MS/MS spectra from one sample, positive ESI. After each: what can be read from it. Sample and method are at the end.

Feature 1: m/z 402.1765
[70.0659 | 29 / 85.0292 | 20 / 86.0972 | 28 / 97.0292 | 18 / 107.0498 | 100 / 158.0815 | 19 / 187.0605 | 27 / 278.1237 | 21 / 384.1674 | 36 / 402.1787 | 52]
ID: Ion C18H28NO9+, likely [M+H]+ of C18H27NO9; structure open. RT 1.5 min.
Annotated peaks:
  70.0659 C4H8N+
  85.0292 C4H5O2+
  86.0972 C5H12N+
  97.0292 C5H5O2+
  107.0498 C7H7O+
  158.0815 C7H12NO3+
  187.0605 C8H11O5+
  384.1674 C18H26NO8+ (loss of H2O)
  402.1787 precursor

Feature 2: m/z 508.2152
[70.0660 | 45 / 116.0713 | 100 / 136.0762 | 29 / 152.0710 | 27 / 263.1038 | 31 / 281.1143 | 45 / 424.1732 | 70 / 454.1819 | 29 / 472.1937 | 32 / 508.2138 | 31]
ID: Ion C20H34N3O12+, likely [M+H]+ of C20H33N3O12; structure open. RT 1.5 min.
Possible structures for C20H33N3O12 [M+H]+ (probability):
  CC(O)C(NCC(=O)C(O)C(O)C(O)CO)C(=O)NC(CCC(=O)O)C(=O)N1CCCC1C(=O)O (in silico) (0.05)
  CC(O)C(NC(=O)C(CCC(=O)O)NCC(=O)C(O)C(O)C(O)CO)C(=O)N1CCCC1C(=O)O (in silico) (0.05)
  other (0.90)
Annotated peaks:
  70.0660 C4H8N+
  116.0713 C5H10NO2+
  136.0762 C8H10NO+
  152.0710 C8H10NO2+
  263.1038 C13H15N2O4+
  281.1143 C13H17N2O5+
  424.1732 C19H26N3O8+ (loss of CH8O4)
  454.1819 C17H30N2O12+•
  472.1937 C20H30N3O10+ (loss of 2 H2O)
  508.2138 precursor

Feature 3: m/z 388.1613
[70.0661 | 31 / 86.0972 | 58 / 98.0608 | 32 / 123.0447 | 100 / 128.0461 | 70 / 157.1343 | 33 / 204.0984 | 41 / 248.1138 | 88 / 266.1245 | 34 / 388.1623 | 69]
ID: Tentative composition C17H26NO9+. RT 1.5 min.
Annotated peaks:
  70.0661 C4H8N+
  86.0972 C5H12N+
  98.0608 C5H8NO+
  123.0447 C7H7O2+
  248.1138 C10H18NO6+
  266.1245 C10H20NO7+
  388.1623 precursor

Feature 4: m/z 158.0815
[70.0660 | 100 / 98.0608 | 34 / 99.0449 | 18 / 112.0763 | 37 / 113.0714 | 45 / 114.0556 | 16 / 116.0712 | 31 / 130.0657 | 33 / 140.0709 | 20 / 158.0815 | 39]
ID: Ion C7H12NO3+, likely [M+H]+ of C7H11NO3; structure open. RT 1.5 min.
Annotated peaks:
  70.0660 C4H8N+ (loss of C3H4O3)
  98.0608 C5H8NO+ (loss of C2H4O2)
  99.0449 C5H7O2+ (loss of C2H5NO)
  112.0763 C6H10NO+ (loss of CH2O2)
  114.0556 C5H8NO2+ (loss of C2H4O)
  116.0712 C5H10NO2+ (loss of C2H2O)
  140.0709 C7H10NO2+ (loss of H2O)
  158.0815 precursor

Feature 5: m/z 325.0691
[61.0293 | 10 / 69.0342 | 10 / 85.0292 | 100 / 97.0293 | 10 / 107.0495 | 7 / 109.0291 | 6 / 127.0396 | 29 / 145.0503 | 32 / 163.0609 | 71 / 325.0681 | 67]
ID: Formula candidates: C11H18O9P+, score 0.57; C16H14NaO6+, score 0.25; C13H18KO7+, score 0.15. If right, neutral C11H17O9P, [M+H]+. Assuming C11H18O9P+: fragments: 163.0609 C6H11O5+, 145.0503 C6H9O4+, 127.0396 C6H7O3+, 109.0291 C6H5O2+, 107.0495 C7H7O+, 97.0293 C5H5O2+, 85.0292 C4H5O2+, 69.0342 C4H5O+, 61.0293 C2H5O2+. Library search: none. RT 1.5 min.

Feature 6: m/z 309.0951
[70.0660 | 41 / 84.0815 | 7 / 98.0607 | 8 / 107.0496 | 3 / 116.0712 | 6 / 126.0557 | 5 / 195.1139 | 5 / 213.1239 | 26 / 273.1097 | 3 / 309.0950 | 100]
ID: By mass alone: 126.0557 C6H8NO2+, 116.0712 C5H10NO2+, 107.0496 C7H7O+, 98.0607 C5H8NO+, 84.0815 C5H10N+. Commonly read as 84.0815 (lysine or pipecolate immonium), though other structures fit. No formula scored well. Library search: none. RT 1.6 min.

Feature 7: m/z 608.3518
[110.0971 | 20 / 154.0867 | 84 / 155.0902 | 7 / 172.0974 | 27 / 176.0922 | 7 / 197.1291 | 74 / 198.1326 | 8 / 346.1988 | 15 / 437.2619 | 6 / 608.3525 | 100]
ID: By mass alone: 172.0974 C8H14NO3+, 154.0867 C8H12NO2+, 110.0971 C7H12N+. No formula scored well. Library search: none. RT 1.6 min.

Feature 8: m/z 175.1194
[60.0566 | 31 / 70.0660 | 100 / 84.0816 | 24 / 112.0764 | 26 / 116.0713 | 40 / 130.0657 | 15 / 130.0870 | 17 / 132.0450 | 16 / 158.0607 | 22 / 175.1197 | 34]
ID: Tentatively Arginine, NC(N)=NCCCC(N)C(=O)O (C6H14N4O2, [M+H]+). RT 1.6 min.
Possible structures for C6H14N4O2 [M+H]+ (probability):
  Arginine, NC(N)=NCCCC(N)C(=O)O (0.51)
  other (0.49)
Annotated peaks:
  70.0660 C4H8N+
  84.0816 C5H10N+ (loss of CH5N3O2)
  116.0713 C5H10NO2+ (loss of CH5N3)
  175.1197 precursor

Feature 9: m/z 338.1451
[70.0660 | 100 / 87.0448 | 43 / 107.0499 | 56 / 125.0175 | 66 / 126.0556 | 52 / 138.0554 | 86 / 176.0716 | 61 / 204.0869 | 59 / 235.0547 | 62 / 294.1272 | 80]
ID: By mass alone: 138.0554 C7H8NO2+, 126.0556 C6H8NO2+, 107.0499 C7H7O+, 87.0448 C4H7O2+. No formula scored well. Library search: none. RT 1.6 min.

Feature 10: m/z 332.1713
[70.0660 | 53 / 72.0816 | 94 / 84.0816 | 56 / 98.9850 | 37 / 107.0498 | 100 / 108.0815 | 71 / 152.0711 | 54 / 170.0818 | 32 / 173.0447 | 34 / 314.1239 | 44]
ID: Tentative composition C15H26NO7+. RT 1.6 min.
Annotated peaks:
  70.0660 C4H8N+
  72.0816 C4H10N+
  84.0816 C5H10N+
  107.0498 C7H7O+
  108.0815 C7H10N+
  152.0711 C8H10NO2+
  170.0818 C8H12NO3+
  173.0447 C7H9O5+

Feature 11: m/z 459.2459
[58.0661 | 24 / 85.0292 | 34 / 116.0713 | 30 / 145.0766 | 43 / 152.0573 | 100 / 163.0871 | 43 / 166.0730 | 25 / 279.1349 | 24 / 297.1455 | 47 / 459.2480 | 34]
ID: By mass alone: 166.0730 C6H8N5O+, 163.0871 C9H11N2O+, 145.0766 C9H9N2+, 116.0713 C5H10NO2+, 85.0292 C4H5O2+. No formula scored well. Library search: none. RT 1.6 min.

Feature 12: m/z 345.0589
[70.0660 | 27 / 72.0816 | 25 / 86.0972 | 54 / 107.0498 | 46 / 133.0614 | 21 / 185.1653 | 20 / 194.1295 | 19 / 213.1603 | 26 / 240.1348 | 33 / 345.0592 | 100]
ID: By mass alone: 107.0498 C7H7O+, 86.0972 C5H12N+, 70.0660 C4H8N+. Commonly read as 86.0972 (leucine or isoleucine immonium), 70.0660 (proline immonium), though other structures fit. No formula scored well. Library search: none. RT 1.6 min.

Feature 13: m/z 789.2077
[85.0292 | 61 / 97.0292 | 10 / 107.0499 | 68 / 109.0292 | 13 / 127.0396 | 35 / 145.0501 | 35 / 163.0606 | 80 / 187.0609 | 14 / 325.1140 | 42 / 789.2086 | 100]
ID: By mass alone: 145.0501 C6H9O4+, 127.0396 C6H7O3+, 109.0292 C6H5O2+, 107.0499 C7H7O+, 97.0292 C5H5O2+, 85.0292 C4H5O2+. No formula scored well. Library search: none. RT 1.6 min.

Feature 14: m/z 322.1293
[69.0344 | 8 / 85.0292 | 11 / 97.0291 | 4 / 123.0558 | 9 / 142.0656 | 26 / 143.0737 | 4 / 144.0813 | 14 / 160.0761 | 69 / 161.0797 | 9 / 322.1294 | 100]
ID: Ion C16H20NO6+, likely [M+H]+ of C16H19NO6; structure open. RT 1.6 min.
Annotated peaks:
  69.0344 C4H5O+
  85.0292 C4H5O2+
  97.0291 C5H5O2+
  142.0656 C10H8N+
  144.0813 C10H10N+
  160.0761 C10H10NO+
  322.1294 precursor

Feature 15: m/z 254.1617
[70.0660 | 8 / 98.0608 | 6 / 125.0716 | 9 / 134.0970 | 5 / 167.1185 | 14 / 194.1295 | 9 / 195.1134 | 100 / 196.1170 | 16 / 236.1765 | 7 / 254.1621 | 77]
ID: [M+H]+ of C11H19N5O2; a weak lead is Verpacamide A, NC(N)=NCCCC1NC(=O)C2CCCN2C1=O or something close to it. Class: Carboxylic acids and derivatives. RT 1.6 min.
Possible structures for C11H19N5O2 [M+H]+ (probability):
  Verpacamide A, NC(N)=NCCCC1NC(=O)C2CCCN2C1=O (0.57)
  other (0.43)
Annotated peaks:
  70.0660 C4H8N+
  98.0608 C5H8NO+
  125.0716 C6H9N2O+
  134.0970 C9H12N+
  167.1185 C9H15N2O+ (loss of C2H5N3O)
  194.1295 C10H16N3O+ (loss of CH4N2O)
  195.1134 C10H15N2O2+ (loss of CH5N3)
  254.1621 precursor

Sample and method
Species: Cyrtopodium glutiniferum
Mass spectrometer: Q Exactive Plus
Study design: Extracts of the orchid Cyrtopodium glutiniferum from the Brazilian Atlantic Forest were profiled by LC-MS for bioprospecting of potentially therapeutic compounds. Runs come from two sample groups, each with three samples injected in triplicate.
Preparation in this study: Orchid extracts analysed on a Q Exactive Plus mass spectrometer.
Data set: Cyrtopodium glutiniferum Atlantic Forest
